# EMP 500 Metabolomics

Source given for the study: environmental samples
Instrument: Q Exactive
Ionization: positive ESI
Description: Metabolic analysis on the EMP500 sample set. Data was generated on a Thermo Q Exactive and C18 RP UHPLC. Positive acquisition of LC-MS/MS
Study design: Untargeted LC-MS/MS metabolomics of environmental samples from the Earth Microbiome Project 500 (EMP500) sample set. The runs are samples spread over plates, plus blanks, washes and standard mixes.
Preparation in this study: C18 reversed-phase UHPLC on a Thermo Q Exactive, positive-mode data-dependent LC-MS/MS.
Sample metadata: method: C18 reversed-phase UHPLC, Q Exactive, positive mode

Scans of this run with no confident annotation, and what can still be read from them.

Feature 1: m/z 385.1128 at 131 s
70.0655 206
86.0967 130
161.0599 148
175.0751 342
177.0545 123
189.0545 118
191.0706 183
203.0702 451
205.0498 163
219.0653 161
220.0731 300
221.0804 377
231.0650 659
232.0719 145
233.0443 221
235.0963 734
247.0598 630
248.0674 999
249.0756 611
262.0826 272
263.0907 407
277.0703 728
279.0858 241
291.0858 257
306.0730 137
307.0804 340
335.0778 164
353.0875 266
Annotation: Neutral losses: CH4O to 353.0875, C6H12O6 to 205.0498. Small ions: 86.0967 C5H12N+, 70.0655 C4H8N+. Commonly read as 70.0655 (proline immonium), though other structures fit. Tentative formulas, best first: C18H17N4O6+ (score 0.12, explains 100%).

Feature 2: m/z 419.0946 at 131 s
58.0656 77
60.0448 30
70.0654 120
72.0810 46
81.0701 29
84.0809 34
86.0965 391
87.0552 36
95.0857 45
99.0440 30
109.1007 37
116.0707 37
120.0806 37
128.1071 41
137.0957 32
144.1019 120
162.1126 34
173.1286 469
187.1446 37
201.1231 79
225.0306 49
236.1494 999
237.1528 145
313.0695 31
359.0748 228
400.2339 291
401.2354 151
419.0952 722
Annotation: Neutral losses: C2H4O2 to 359.0748. Small ions: 144.1019 C7H14NO2+, 86.0965 C5H12N+, 70.0654 C4H8N+, 58.0656 C3H8N+. Commonly read as 86.0965 (leucine or isoleucine immonium), though other structures fit.

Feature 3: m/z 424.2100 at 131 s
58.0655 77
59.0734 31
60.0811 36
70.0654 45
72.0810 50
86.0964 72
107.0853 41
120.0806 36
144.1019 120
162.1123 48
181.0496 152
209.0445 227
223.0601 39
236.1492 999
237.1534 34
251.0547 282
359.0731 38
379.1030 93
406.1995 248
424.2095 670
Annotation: Neutral losses: H2O to 406.1995. Small ions: 144.1019 C7H14NO2+, 86.0964 C5H12N+, 72.0810 C4H10N+, 58.0655 C3H8N+. Tentative formulas, best first: C18H35NO8P+ (score 0.44, explains 89%).

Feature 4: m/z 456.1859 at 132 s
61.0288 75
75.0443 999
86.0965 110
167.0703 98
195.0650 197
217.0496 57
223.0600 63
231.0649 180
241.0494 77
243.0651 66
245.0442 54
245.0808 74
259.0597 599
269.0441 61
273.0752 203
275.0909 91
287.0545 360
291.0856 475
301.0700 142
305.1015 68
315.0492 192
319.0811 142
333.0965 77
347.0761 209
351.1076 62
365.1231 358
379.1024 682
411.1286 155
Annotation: Best ion formula, uncertain: C21H30NO10+. This scan alone may not settle the call.
Peaks: 411.1286: C19H23O10+; 379.1024: C18H19O9+; 365.1231: C18H21O8+; 351.1076: C17H19O8+; 305.1015: C16H17O6+; 291.0856: C15H15O6+; 275.0909: C15H15O5+; 245.0808: C14H13O4+; 245.0442: C13H9O5+; 243.0651: C14H11O4+; 241.0494: C14H9O4+; 231.0649: C13H11O4+; 223.0600: C11H11O5+; 217.0496: C12H9O4+; 195.0650: C10H11O4+; 167.0703: C9H11O3+; 75.0443: C3H7O2+; 61.0288: C2H5O2+

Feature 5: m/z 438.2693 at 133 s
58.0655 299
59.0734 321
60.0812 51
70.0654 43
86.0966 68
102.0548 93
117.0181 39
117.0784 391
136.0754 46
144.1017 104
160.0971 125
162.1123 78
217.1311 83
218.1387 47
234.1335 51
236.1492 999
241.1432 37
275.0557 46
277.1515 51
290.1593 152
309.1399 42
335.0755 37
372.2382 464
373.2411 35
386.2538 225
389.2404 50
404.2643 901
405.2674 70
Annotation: Tentative formulas, best first: C20H40NO9+ (score 0.80, explains 97%). Under C20H40NO9+: main product ions: 372.2382 C19H34NO6+, 290.1593 C13H24NO6+, 236.1492 C10H22NO5+, 234.1335 C10H20NO5+, 218.1387 C10H20NO4+, 162.1123 C7H16NO3+, 160.0971 C7H14NO3+.

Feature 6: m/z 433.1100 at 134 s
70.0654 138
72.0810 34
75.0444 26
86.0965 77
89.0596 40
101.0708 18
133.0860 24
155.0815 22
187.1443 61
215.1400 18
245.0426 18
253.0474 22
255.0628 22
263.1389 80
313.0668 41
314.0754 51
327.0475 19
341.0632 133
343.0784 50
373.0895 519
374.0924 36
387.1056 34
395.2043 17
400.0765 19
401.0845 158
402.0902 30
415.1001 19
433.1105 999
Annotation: Neutral losses: CH4O to 401.0845, C2H4O2 to 373.0895. Small ions: 89.0596 C4H9O2+, 86.0965 C5H12N+, 75.0444 C3H7O2+, 72.0810 C4H10N+, 70.0654 C4H8N+. Commonly read as 70.0654 (proline immonium), though other structures fit.

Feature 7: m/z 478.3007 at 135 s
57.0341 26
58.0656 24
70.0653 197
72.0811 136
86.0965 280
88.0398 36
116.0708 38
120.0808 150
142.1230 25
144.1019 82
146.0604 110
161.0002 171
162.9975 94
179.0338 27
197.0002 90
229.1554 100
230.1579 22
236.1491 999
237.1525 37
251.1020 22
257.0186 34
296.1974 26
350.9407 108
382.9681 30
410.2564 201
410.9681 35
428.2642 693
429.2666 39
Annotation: Small ions: 144.1019 C7H14NO2+, 120.0808 C8H10N+, 86.0965 C5H12N+, 72.0811 C4H10N+, 70.0653 C4H8N+. Commonly read as 86.0965 (leucine or isoleucine immonium), 70.0653 (proline immonium), though other structures fit.

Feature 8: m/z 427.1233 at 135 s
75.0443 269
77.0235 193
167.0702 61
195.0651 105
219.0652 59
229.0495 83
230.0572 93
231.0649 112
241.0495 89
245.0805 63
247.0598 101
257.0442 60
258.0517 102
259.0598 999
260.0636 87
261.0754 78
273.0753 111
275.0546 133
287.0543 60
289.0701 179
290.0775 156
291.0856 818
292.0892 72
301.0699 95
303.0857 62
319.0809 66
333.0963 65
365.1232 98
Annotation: Neutral losses: C6H12O6 to 247.0598. Small ions: 77.0235 C2H5O3+, 75.0443 C3H7O2+. Tentative formulas, best first: C20H19N4O7+ (score 0.13, explains 97%).
